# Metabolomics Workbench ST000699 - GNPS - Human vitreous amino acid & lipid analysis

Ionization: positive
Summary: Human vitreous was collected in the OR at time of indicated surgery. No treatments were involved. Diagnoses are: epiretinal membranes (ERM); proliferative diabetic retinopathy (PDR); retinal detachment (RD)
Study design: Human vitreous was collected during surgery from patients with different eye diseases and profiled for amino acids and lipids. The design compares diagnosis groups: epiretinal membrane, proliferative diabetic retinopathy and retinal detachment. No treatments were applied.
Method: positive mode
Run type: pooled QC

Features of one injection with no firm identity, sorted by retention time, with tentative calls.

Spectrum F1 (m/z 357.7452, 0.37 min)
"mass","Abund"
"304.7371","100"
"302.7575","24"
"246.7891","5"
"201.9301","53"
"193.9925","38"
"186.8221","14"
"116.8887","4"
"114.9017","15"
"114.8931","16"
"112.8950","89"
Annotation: Reads as inorganic or metal-containing ion. Estimated probability 0.65.

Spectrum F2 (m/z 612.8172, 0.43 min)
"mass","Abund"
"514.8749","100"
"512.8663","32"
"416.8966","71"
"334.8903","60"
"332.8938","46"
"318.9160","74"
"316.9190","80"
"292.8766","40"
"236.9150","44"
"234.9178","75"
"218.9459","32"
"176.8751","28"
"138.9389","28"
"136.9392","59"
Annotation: Reads as inorganic or metal-containing ion. Estimated probability 0.80.

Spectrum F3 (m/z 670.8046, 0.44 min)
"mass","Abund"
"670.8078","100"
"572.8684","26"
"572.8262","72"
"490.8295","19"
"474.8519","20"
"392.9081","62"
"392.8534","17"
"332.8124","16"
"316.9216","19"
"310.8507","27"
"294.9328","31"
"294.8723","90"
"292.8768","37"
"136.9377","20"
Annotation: Reads as inorganic or metal-containing ion. Estimated probability 0.80.

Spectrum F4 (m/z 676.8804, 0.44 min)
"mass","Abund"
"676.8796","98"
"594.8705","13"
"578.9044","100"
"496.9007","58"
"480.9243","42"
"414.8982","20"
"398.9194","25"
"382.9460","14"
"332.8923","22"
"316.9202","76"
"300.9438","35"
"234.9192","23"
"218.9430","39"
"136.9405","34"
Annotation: Reads as inorganic or metal-containing ion. Estimated probability 0.80.

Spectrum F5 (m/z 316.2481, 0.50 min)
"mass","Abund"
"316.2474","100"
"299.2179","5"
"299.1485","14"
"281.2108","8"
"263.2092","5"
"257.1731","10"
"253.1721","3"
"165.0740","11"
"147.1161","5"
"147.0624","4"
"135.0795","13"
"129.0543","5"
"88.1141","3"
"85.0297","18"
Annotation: Neutral losses: H2O + NH3 to 281.2108. Assigned ions: 281.2108 C17H29O3+, 257.1731 C14H25O4+, 135.0795 C9H11O+. Best ion formula, uncertain: C17H34NO4+.

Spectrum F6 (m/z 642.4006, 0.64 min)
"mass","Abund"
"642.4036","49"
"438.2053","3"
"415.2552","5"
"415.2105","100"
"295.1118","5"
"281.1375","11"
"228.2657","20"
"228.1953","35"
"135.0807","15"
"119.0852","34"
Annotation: Low-mass fragments fit 135.0807 C9H11O+, 119.0852 C9H11+. Formula candidates: C37H56NO8+ (89% of fragment height). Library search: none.

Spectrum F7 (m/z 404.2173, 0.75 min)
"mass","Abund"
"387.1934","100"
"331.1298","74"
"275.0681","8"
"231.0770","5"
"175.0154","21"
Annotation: Reads as metal adduct ion. Estimated probability 0.57.

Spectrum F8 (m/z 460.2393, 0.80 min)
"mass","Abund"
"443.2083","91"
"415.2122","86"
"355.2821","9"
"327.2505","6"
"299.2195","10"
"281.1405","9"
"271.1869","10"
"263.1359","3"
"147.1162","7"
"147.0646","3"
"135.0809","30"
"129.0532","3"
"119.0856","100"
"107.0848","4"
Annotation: Low-mass fragments fit 147.1162 C11H15+, 135.0809 C9H11O+, 119.0856 C9H11+. No formula scored well. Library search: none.

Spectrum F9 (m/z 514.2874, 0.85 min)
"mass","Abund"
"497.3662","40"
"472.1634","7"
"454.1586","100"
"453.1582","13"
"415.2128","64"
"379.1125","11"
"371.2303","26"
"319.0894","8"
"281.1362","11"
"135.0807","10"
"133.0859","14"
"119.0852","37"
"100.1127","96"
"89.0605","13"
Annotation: Best ion formula, uncertain: C23H40N5O8+. The call may need more than this one scan.

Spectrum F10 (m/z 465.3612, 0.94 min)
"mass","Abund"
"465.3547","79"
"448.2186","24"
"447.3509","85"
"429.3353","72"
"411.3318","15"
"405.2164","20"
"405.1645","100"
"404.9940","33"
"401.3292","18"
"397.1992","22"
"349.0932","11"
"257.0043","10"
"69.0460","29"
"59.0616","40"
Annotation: Neutral losses: H2O to 447.3509, 3 H2O to 411.3318. No formula scored well. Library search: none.

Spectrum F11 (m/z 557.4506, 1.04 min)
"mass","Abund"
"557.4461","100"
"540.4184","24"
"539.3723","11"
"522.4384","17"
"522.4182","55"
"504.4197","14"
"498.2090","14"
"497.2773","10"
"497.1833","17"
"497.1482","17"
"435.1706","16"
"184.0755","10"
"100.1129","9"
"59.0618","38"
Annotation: The ion is C31H61N2O6+. This ion alone may not settle the call.

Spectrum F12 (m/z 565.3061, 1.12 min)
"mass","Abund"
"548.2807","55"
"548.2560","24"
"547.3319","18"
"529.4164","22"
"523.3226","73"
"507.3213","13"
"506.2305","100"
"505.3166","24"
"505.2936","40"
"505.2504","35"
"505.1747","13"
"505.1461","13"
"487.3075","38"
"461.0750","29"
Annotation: Neutral losses: NH3 to 548.2807, C3H9N to 506.2305. No formula scored well. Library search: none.

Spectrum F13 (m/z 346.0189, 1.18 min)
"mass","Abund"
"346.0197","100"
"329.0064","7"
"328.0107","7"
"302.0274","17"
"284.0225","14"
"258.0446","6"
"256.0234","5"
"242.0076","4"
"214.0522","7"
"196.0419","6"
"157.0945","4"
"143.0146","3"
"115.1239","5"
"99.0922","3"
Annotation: Low-mass fragments fit 115.1239 C6H15N2+, 99.0922 C5H11N2+. No formula scored well. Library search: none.

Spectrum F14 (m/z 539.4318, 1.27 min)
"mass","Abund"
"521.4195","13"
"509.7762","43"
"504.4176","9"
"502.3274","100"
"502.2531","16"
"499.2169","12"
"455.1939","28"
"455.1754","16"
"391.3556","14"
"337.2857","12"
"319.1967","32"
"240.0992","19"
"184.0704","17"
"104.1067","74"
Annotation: Neutral losses: H2O to 521.4195. Low-mass fragments fit 104.1067 C5H14NO+. No formula scored well. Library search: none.

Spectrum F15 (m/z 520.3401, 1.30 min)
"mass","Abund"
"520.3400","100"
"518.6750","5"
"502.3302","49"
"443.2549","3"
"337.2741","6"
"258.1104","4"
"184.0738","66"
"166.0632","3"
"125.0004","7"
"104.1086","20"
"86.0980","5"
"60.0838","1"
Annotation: Neutral losses: H2O to 502.3302. A weak lead: LPC 18:2, C26H50NO7P, [M+H]+. Estimated probability 0.58.

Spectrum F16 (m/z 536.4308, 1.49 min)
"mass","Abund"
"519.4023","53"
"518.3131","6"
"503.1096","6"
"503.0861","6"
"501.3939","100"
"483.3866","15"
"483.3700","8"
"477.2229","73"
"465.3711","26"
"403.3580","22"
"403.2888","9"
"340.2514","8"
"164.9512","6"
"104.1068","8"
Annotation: Neutral losses: NH3 to 519.4023, H2O + NH3 to 501.3939. Low-mass fragments fit 104.1068 C5H14NO+. No formula scored well. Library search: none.

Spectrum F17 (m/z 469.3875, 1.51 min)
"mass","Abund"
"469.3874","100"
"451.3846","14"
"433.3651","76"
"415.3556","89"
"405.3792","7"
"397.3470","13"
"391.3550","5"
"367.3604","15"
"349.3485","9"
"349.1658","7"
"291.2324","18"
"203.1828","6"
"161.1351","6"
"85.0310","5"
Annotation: Neutral losses: 2 H2O to 433.3651, 3 H2O to 415.3556. Likely formula C28H52O5 ([M+H]+, ion C28H53O5+). Estimated probability 0.85.

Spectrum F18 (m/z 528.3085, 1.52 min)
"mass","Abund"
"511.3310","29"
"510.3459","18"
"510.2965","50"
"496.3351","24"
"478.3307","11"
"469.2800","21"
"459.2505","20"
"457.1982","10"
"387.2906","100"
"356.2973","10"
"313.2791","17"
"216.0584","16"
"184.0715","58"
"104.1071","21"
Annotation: Neutral losses: H2O to 510.2965, C2H8NO4P to 387.2906. Peaks explained: 510.2965 C27H45NO6P+, 459.2505 C23H40O7P+, 387.2906 C25H39O3+, 104.1071 C5H14NO+. Best ion formula, uncertain: C27H47NO7P+. Likely class: Glycerophospholipids. Estimated probability 0.88.

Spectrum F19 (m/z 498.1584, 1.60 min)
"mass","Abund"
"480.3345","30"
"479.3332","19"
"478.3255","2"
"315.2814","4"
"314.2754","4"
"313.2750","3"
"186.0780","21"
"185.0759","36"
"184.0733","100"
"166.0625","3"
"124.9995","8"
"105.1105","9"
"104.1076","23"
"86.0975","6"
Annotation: Low-mass fragments fit 104.1076 C5H14NO+. No formula scored well. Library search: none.

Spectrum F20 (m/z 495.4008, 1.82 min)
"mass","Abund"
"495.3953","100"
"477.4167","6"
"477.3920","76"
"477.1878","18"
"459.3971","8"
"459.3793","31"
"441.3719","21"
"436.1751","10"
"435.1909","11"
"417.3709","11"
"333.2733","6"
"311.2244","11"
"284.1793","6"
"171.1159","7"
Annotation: Neutral losses: H2O to 477.3920, 2 H2O to 459.3793. No formula scored well. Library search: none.

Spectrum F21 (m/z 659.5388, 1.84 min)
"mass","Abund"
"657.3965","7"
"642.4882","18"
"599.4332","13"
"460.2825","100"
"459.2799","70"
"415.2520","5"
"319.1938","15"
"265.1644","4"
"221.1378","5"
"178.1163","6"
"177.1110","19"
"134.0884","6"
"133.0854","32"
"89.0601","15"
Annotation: Best ion formula, uncertain: C36H76NaO8+. This ion alone may not settle the call.

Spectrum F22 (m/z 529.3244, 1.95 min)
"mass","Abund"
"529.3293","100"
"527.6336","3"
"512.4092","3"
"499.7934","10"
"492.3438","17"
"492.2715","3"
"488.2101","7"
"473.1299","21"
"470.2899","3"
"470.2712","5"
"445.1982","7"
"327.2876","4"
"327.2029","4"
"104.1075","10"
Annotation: Low-mass fragments fit 104.1075 C5H14NO+. No formula scored well. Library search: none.

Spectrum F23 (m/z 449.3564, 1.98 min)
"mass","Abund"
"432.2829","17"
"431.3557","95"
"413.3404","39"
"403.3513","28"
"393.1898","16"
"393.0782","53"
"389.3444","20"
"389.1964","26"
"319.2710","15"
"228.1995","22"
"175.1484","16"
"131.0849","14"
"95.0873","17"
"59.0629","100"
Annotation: Neutral losses: CH2O2 to 403.3513. Low-mass fragments fit 131.0849 C10H11+. No formula scored well. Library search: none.

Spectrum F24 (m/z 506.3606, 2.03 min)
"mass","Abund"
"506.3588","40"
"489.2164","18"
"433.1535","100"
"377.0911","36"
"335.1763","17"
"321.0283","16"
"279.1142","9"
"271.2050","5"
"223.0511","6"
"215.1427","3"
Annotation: Best ion formula, uncertain: C26H53NO6P+. Some main peaks are unassigned, so the spectrum may be mixed.

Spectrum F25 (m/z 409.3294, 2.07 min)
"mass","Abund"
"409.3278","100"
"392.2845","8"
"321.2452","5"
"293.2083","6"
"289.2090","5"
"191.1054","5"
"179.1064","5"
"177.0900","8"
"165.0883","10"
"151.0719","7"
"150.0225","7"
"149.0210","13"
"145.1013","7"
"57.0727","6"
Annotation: Low-mass fragments fit 145.1013 C11H13+. No formula scored well. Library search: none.

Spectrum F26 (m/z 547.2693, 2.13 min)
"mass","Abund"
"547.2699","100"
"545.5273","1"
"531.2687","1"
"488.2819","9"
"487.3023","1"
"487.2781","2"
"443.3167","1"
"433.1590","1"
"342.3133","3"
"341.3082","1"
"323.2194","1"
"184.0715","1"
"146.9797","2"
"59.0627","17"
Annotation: Best ion formula, uncertain: C25H45N2O7P2+. This ion alone may not settle the call.

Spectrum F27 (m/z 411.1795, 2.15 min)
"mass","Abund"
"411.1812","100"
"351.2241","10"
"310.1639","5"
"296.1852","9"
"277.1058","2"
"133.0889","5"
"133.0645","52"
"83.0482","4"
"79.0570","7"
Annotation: Formula candidates: C20H28KN4O3+ (76% of fragment height). If right, neutral C20H28N4O3, [M+K]+. Under C20H28KN4O3+: fragments: 277.1058 C11H18KN4O2+, 133.0645 C9H9O+. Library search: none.

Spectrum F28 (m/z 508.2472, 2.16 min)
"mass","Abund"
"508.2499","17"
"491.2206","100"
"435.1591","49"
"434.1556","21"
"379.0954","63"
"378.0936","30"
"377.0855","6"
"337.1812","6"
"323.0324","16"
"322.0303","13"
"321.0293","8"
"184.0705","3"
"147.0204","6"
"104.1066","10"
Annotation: Neutral losses: NH3 to 491.2206. Low-mass fragments fit 104.1066 C5H14NO+. Formula candidates: C25H38N3O6S+ (68% of fragment height). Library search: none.

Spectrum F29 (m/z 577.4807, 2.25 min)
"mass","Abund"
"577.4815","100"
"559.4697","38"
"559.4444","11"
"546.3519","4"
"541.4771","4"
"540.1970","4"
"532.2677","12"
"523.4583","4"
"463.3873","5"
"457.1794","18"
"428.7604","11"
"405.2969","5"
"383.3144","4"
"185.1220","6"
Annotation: Neutral losses: H2O to 559.4697. Best ion formula, uncertain: C36H65O5+.
